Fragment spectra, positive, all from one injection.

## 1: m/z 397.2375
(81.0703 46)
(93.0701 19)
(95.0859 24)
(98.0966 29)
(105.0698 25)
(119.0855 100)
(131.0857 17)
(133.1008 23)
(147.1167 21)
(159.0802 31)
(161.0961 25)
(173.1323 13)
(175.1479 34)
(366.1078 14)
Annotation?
Fragments with one fitting formula: 173.1323 C13H17+, 147.1167 C11H15+, 133.1008 C10H13+, 131.0857 C10H11+, 119.0855 C9H11+, 105.0698 C8H9+, 98.0966 C6H12N+, 95.0859 C7H11+, 93.0701 C7H9+, 81.0703 C6H9+. RT 4.5 min.

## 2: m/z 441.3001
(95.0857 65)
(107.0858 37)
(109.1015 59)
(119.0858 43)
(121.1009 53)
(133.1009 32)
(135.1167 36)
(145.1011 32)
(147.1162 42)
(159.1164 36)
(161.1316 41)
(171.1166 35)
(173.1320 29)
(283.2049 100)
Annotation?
Fragments with one fitting formula: 173.1320 C13H17+, 171.1166 C13H15+, 159.1164 C12H15+, 145.1011 C11H13+, 135.1167 C10H15+, 133.1009 C10H13+, 119.0858 C9H11+, 109.1015 C8H13+, 107.0858 C8H11+, 95.0857 C7H11+. RT 4.6 min.

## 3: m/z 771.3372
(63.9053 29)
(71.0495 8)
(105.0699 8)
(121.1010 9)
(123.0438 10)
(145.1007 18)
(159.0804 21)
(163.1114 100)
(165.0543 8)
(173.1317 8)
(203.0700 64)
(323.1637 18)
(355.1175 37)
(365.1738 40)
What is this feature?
Fragments with one fitting formula: 145.1007 C11H13+, 105.0699 C8H9+, 71.0495 C4H7O+. RT 4.7 min.

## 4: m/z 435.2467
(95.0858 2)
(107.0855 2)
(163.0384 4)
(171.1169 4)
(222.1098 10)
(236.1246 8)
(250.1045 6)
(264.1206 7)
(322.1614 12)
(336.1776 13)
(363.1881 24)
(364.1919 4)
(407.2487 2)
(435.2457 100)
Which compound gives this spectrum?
Fragments with one fitting formula: 171.1169 C13H15+, 107.0855 C8H11+, 95.0858 C7H11+. RT 4.8 min.

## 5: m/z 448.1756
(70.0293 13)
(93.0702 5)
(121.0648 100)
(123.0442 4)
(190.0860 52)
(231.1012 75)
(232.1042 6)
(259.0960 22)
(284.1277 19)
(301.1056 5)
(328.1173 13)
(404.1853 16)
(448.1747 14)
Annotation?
Fragments with one fitting formula: 121.0648 C8H9O+, 70.0293 C3H4NO+. RT 4.8 min.

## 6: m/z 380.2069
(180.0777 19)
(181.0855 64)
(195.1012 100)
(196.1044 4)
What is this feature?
Not annotated. RT 4.7 min.

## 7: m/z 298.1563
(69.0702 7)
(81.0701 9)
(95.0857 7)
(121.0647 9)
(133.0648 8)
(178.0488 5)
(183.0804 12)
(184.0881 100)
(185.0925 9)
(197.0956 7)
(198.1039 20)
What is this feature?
Fragments with one fitting formula: 95.0857 C7H11+, 81.0701 C6H9+, 69.0702 C5H9+. RT 4.8 min.

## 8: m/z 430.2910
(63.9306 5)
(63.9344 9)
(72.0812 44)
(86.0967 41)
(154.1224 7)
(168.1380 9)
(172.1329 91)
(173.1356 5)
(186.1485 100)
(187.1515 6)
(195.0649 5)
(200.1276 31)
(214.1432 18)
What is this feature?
Fragments with one fitting formula: 86.0967 C5H12N+, 72.0812 C4H10N+. RT 4.8 min.

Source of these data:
Species: Euphorbiaceae
Instrument: Q-Exactive Plus
Study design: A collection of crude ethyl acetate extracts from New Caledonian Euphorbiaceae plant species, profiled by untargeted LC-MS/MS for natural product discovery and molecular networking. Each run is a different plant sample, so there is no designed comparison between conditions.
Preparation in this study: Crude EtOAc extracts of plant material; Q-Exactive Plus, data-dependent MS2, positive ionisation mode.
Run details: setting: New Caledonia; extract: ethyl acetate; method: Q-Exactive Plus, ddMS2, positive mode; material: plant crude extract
Data set: New Caledonian Euphorbiaceae part1
MassIVE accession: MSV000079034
